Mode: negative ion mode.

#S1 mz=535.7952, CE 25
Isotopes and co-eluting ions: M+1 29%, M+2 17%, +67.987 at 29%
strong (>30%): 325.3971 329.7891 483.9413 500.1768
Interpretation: Reads as inorganic or metal-containing ion. This scan alone may not settle the call. Eluted at 1248 s.

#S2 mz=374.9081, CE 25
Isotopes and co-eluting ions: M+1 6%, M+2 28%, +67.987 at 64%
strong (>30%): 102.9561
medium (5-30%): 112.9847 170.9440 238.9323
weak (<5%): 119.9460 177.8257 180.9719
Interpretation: Probably not a sample metabolite as such: salt cluster ion, C5H5O10ClNa5-. Eluted at 1248 s.

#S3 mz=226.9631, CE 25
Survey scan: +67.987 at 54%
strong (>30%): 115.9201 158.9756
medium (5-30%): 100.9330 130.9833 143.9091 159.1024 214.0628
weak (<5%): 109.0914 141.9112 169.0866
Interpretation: Reads as inorganic or metal-containing ion. Eluted at 1248 s.

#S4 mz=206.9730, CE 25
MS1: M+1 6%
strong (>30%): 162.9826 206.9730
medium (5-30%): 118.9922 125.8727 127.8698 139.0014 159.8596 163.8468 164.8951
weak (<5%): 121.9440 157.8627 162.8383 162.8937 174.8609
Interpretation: Reads as inorganic or metal-containing ion. Eluted at 1248 s.

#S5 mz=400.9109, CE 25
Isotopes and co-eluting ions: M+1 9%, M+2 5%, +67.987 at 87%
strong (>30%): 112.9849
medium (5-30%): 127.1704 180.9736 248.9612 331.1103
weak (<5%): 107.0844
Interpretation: Probably not a sample metabolite as such: salt cluster ion, C6O6F9NaK-. Eluted at 1248 s.

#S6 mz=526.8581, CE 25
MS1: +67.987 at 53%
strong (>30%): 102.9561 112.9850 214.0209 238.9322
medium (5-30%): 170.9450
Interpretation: Reads as inorganic or metal-containing ion. Eluted at 1248 s.

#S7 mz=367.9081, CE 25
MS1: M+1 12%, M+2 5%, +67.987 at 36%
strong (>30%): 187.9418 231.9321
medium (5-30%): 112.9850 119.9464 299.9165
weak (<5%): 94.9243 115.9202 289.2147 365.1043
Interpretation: Reads as inorganic or metal-containing ion. Eluted at 1248 s.

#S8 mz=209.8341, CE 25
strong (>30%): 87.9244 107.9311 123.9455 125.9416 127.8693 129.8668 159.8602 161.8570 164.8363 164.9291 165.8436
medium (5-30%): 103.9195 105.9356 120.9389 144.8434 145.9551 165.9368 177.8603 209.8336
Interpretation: Reads as inorganic or metal-containing ion. The spectrum may be mixed. Eluted at 1248 s.

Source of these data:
Species: Homo sapiens
Instrument: ABI Sciex 6600 TripleTOF
Run details: material: Cultured cells; strain: PLC/PRF/5 (PLC) hepatocellular carcinoma cell line; genotype: circLARP2 knockout; chromatography: HILIC; ACQUITY UPLC BEH Amide (100 x 2.1mm,1.7um)
Project: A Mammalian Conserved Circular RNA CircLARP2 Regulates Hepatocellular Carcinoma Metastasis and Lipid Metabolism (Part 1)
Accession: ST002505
